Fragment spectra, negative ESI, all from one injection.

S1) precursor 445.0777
#1 93.0346[1760] C6H5O-
#2 117.0347[2610] C8H5O-
#3 119.0503[1479] C8H7O-
#4 137.0245[3860] C7H5O3-
#5 145.0296[10000] C9H5O2-
#6 151.0038[1620]
#7 155.1079[2120]
#8 163.0402[1689] C9H7O3-
#9 341.0301[1520] C17H9O8-
#10 445.0778[6538] C21H17O11- (precursor)
Assignment: Likely formula C21H18O11 ([M-H]-, ion C21H17O11-). Energy setting: 27.5.

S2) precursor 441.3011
#1 59.0136[50] C2H3O2-
#2 189.1281[70] C13H17O-
#3 191.1441[160] C13H19O-
#4 423.3281[130]
#5 441.2994[10000] C28H41O4- (precursor)
Assignment: Ion formula probably C28H41O4-. Energy setting: 27.5.

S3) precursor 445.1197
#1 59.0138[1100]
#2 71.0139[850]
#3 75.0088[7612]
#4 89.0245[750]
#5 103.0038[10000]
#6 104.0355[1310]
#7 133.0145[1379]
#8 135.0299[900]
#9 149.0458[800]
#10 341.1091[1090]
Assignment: By mass alone: 149.0458 C5H9O5-, 104.0355 C3H6NO3-, 103.0038 C3H3O4-, 89.0245 C3H5O3-, 75.0088 C2H3O3-, 71.0139 C3H3O2-, 59.0138 C2H3O2-. Candidate ion formulas, none certain: C16H21N4O11- (score 0.13, explains 100%). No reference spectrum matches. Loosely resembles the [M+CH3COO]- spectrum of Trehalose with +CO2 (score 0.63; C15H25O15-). Energy setting: 27.5.

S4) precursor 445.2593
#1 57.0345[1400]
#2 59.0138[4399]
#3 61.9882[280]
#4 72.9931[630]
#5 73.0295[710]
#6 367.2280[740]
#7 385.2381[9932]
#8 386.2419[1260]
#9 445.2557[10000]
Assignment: Losses from the precursor: C2H4O2 to 385.2381. Candidate ion formulas, none certain: C26H37O6- (score 0.83, explains 87%). If right, neutral C26H38O6, [M-H]-. Assuming C26H37O6-: peaks explained: 385.2381 C24H33O4-, 367.2280 C24H31O3-, 73.0295 C3H5O2-, 72.9931 C2HO3-, 59.0138 C2H3O2-, 57.0345 C3H5O-. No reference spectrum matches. Energy setting: 27.5.

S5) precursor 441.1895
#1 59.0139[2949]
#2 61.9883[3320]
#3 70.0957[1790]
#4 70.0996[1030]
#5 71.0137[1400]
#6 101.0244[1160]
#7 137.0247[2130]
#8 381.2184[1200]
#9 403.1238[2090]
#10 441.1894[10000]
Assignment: By mass alone: 101.0244 C4H5O3-, 71.0137 C3H3O2-, 59.0139 C2H3O2-. No confident formula. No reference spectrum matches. Energy setting: 27.5.

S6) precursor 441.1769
#1 59.0138[10000] C2H3O2-
#2 61.9884[320]
#3 121.0297[2871] C7H5O2-
#4 123.0092[200]
#5 124.0167[670]
#6 125.0246[2330] C6H5O3-
#7 149.9960[1290]
#8 168.0065[2330] C7H4O5-•
#9 423.1300[200]
Assignment: Ion formula probably C21H29O10-. Energy setting: 27.5.

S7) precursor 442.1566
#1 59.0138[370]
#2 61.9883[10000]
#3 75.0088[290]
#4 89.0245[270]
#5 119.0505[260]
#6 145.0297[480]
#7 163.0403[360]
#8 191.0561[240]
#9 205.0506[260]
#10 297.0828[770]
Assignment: Candidate ion formulas, none certain: C16H28NO13- (score 0.84, explains 94%); C17H32NO8S2- (score 0.12, explains 94%). Assuming C16H28NO13-: peaks explained: 297.0828 C10H17O10-, 145.0297 C9H5O2-. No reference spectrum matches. Energy setting: 27.5.

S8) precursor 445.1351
#1 59.0138[730] C2H3O2-
#2 71.0138[520] C3H3O2-
#3 89.0245[420] C3H5O3-
#4 121.0297[1220] C7H5O2-
#5 133.0297[2820] C8H5O2-
#6 135.0455[960] C8H7O2-
#7 161.0246[10000] C9H5O3-
#8 162.0279[560]
#9 179.0351[660] C9H7O4-
#10 445.1350[7559] C19H25O12- (precursor)
Assignment: [M-H]- of C19H26O12; a weak lead is O=C(C=Cc1ccc(O)c(O)c1)OCC1OC(OCC(O)C(O)CO)C(O)C(O)C1O or something close to it. Energy setting: 27.5.
Possible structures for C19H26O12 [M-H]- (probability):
O=C(C=Cc1ccc(O)c(O)c1)OCC1OC(OCC(O)C(O)CO)C(O)C(O)C1O 0.14
O=C(C=Cc1ccc(O)c(O)c1)OC1C(O)C(CO)OC(OCC(O)C(O)CO)C1O (in silico) 0.03
O=C(C=Cc1ccc(O)c(O)c1)OCC(O)C(O)COC1OC(CO)C(O)C(O)C1O (in silico) 0.03
not listed 0.80
